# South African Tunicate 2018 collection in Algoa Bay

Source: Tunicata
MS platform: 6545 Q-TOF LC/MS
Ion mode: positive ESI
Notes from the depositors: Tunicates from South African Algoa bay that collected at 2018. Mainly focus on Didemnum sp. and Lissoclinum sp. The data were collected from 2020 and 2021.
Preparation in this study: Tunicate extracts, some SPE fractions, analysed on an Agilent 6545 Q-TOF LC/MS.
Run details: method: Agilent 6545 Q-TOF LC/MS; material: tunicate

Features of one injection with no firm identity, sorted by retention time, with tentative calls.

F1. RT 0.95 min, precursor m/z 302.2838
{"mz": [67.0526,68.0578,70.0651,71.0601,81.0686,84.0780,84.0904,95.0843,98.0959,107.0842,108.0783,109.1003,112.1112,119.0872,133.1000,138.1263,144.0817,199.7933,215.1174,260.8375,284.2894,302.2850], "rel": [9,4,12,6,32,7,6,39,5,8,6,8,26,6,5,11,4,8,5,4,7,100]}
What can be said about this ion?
Fragments with one fitting formula: 112.1112 C7H14N+, 109.1003 C8H13+, 98.0959 C6H12N+, 71.0601 C3H7N2+, 70.0651 C4H8N+. Commonly read as 70.0651 (proline immonium), though other structures fit. Formula: undetermined. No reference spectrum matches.

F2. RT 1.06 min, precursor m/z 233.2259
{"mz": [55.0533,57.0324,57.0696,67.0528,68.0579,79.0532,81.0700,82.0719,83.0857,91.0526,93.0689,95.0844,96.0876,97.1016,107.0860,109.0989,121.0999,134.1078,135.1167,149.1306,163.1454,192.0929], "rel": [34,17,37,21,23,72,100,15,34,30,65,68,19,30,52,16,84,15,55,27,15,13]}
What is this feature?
Ion formula probably C17H29+. A better scan would help confirm this. Estimated probability 0.89.
Assigned peaks: m/z 55.0533 C4H7+ loss of C13H22; m/z 57.0696 C4H9+ loss of C13H20; m/z 79.0532 C6H7+ loss of C11H22; m/z 81.0700 C6H9+ loss of C11H20; m/z 83.0857 C6H11+ loss of C11H18; m/z 93.0689 C7H9+ loss of C10H20; m/z 97.1016 C7H13+ loss of C10H16; m/z 107.0860 C8H11+ loss of C9H18; m/z 135.1167 C10H15+ loss of C7H14

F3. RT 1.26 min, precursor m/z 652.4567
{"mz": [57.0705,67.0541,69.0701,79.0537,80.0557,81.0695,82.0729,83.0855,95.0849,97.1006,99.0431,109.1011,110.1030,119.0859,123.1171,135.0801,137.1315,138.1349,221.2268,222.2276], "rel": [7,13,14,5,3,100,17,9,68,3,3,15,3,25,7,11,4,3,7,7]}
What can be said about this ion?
Fragments with one fitting formula: 123.1171 C9H15+, 119.0859 C9H11+, 109.1011 C8H13+, 95.0849 C7H11+, 83.0855 C6H11+, 81.0695 C6H9+, 69.0701 C5H9+, 67.0541 C5H7+, 57.0705 C4H9+. Formula candidates: C40H62NO6+ 0.46; C33H67NO9P+ 0.19. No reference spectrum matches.

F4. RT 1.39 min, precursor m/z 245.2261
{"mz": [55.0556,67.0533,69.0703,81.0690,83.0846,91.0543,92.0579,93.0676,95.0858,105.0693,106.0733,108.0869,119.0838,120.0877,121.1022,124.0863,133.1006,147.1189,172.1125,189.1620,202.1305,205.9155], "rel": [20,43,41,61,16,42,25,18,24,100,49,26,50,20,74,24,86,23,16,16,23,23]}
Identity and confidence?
Ion formula C18H29+; adduct and structure open.

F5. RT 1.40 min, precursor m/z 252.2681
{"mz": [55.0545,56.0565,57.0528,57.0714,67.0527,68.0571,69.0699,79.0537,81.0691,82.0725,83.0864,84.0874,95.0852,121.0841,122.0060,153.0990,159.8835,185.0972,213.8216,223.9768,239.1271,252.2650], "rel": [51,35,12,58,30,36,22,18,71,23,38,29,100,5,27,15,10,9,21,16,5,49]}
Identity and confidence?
Ion formula C17H34N+; adduct and structure open.

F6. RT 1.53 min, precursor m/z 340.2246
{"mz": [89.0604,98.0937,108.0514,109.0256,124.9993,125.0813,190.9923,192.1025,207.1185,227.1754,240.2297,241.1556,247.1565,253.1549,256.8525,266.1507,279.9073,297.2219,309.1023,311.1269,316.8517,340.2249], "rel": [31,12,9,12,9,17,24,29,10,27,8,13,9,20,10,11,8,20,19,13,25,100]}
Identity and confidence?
Fragments with one fitting formula: 125.0813 C5H9N4+, 89.0604 C4H9O2+. Commonly read as 89.0604 (polyethylene glycol unit), though other structures fit. Formula: undetermined. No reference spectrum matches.

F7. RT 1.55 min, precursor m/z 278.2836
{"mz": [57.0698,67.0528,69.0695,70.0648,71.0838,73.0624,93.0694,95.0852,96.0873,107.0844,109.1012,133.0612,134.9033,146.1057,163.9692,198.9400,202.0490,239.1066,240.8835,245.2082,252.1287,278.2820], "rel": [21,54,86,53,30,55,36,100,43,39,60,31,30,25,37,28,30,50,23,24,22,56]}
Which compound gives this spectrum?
Fragments with one fitting formula: 109.1012 C8H13+, 95.0852 C7H11+, 93.0694 C7H9+, 70.0648 C4H8N+, 69.0695 C5H9+, 57.0698 C4H9+. Commonly read as 70.0648 (proline immonium), though other structures fit. Formula candidates: C19H36N+ 0.22. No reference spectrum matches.

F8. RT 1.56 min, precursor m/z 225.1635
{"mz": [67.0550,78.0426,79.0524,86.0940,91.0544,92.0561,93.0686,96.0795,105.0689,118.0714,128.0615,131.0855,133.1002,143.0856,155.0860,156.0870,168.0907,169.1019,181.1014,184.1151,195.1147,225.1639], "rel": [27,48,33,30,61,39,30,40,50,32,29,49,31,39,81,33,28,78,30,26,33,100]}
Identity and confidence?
Ion formula probably C17H21+.

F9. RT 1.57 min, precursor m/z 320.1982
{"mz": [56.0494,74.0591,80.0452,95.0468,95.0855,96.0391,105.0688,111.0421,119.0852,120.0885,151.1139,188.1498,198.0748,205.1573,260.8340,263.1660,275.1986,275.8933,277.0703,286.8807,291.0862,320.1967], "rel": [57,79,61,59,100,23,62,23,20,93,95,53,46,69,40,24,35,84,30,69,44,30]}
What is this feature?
Fragments with one fitting formula: 119.0852 C9H11+, 95.0855 C7H11+, 74.0591 C3H8NO+, 56.0494 C3H6N+. Formula: undetermined. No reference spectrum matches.

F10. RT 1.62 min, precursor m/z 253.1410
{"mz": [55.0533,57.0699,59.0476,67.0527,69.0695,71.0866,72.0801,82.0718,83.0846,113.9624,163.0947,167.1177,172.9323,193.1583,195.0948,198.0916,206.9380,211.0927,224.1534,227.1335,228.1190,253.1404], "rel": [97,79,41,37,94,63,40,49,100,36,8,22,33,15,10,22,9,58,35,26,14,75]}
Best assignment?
Ion formula probably C12H22NaO4+. A better scan would help confirm this.

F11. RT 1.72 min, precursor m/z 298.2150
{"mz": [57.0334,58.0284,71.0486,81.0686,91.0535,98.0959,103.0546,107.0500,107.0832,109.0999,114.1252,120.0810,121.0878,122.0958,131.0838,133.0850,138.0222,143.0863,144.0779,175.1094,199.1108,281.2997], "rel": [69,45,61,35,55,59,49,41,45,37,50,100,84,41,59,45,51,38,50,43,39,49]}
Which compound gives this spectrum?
Fragments with one fitting formula: 122.0958 C8H12N+, 120.0810 C8H10N+, 103.0546 C8H7+, 98.0959 C6H12N+, 91.0535 C7H7+, 58.0284 C2H4NO+, 57.0334 C3H5O+. Commonly read as 120.0810 (phenylalanine immonium), 91.0535 (benzyl or tropylium), though other structures fit. Formula: undetermined. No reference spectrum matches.

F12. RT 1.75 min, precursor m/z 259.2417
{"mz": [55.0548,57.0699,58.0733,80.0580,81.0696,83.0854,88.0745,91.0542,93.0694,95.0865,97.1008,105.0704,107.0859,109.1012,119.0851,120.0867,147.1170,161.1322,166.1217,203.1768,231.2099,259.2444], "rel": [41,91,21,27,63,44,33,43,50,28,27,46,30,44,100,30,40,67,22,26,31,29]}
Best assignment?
Ion formula probably C19H31+. Estimated probability 0.85.
Assigned peaks: m/z 55.0548 C4H7+; m/z 57.0699 C4H9+; m/z 81.0696 C6H9+ loss of C13H22; m/z 83.0854 C6H11+ loss of C13H20; m/z 91.0542 C7H7+ loss of C12H24; m/z 93.0694 C7H9+ loss of C12H22; m/z 95.0865 C7H11+ loss of C12H20; m/z 97.1008 C7H13+ loss of C12H18; m/z 105.0704 C8H9+ loss of C11H22; m/z 107.0859 C8H11+ loss of C11H20; m/z 109.1012 C8H13+ loss of C11H18; m/z 119.0851 C9H11+ loss of C10H20; m/z 147.1170 C11H15+ loss of C8H16; m/z 161.1322 C12H17+ loss of C7H14; m/z 231.2099 C17H27+ loss of C2H4; m/z 259.2444 precursor

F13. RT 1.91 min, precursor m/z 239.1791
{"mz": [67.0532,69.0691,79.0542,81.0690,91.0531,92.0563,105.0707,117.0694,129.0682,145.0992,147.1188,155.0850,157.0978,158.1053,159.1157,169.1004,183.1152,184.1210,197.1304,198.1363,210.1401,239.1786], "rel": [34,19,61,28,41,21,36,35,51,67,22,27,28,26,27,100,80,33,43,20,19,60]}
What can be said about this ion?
Ion formula probably C18H23+.

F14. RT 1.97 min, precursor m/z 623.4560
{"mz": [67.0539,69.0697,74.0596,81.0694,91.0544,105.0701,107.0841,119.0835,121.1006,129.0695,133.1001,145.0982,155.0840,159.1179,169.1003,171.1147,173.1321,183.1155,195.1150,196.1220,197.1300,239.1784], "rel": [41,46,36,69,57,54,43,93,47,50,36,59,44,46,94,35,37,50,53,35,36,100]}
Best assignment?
Fragments with one fitting formula: 173.1321 C13H17+, 169.1003 C13H13+, 129.0695 C10H9+, 121.1006 C9H13+, 105.0701 C8H9+, 91.0544 C7H7+, 81.0694 C6H9+, 74.0596 C3H8NO+, 69.0697 C5H9+, 67.0539 C5H7+. Commonly read as 91.0544 (benzyl or tropylium), though other structures fit. Formula: undetermined. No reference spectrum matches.

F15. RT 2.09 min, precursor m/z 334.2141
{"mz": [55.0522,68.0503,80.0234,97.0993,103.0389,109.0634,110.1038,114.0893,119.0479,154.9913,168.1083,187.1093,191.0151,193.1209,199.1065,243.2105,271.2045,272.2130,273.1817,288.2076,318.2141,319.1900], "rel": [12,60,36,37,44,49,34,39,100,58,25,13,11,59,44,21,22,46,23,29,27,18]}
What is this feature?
Losses from the precursor: CH2O2 to 288.2076. Fragments with one fitting formula: 103.0389 C4H7O3+, 80.0234 C3H2N3+, 68.0503 C4H6N+. Formula candidates: C18H28N3O3+ 0.15. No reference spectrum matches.

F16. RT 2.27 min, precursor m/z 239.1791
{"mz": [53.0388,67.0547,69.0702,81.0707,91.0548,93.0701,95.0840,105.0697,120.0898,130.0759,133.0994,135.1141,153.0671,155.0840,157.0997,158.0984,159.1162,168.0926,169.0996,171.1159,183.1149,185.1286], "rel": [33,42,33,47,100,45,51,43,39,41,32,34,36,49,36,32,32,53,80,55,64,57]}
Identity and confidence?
Ion formula probably C18H23+.

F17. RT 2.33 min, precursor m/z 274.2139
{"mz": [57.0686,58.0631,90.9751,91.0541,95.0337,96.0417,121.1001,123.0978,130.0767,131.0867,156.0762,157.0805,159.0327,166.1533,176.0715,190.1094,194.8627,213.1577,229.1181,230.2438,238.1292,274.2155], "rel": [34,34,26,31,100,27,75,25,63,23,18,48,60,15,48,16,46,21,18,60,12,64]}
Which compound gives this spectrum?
Formula: undetermined. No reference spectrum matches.

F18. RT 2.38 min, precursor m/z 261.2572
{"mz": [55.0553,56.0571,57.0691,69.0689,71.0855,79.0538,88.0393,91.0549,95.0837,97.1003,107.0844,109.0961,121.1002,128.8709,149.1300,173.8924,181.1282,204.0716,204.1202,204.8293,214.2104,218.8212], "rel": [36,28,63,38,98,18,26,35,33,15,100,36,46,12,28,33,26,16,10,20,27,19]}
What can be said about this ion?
Ion formula probably C19H33+. A better scan would help confirm this.

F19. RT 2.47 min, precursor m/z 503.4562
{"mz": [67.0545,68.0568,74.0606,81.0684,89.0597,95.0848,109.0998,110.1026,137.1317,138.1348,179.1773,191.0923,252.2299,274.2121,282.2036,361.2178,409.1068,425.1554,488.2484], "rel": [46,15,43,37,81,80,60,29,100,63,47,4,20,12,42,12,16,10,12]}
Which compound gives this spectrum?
Fragments with one fitting formula: 137.1317 C10H17+, 95.0848 C7H11+, 89.0597 C4H9O2+, 74.0606 C3H8NO+, 67.0545 C5H7+. Commonly read as 89.0597 (polyethylene glycol unit), though other structures fit. Formula candidates: C32H59N2O2+ 0.23. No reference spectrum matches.

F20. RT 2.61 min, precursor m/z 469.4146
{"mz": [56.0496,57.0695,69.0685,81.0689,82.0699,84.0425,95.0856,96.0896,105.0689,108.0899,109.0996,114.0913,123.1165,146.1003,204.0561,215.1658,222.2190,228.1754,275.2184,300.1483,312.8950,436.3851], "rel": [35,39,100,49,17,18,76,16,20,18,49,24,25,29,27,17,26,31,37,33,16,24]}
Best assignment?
Fragments with one fitting formula: 123.1165 C9H15+, 114.0913 C6H12NO+, 95.0856 C7H11+, 57.0695 C4H9+, 56.0496 C3H6N+. Formula: undetermined. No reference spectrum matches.

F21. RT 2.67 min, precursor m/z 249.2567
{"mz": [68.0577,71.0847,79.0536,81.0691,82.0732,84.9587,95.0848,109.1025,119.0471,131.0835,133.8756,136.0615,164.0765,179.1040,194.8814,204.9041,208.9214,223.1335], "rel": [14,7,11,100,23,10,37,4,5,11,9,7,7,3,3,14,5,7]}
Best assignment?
Fragments with one fitting formula: 95.0848 C7H11+, 81.0691 C6H9+, 79.0536 C6H7+, 71.0847 C5H11+. Formula candidates: C18H33+ 0.34. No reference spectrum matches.

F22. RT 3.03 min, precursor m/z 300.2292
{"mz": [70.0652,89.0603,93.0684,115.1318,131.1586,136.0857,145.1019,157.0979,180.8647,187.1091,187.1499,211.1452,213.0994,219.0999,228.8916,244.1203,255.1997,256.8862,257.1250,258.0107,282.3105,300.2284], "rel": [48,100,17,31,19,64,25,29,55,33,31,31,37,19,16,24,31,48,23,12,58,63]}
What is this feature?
Fragments with one fitting formula: 89.0603 C4H9O2+, 70.0652 C4H8N+. Commonly read as 89.0603 (polyethylene glycol unit), 70.0652 (proline immonium), though other structures fit. Formula: undetermined. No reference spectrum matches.
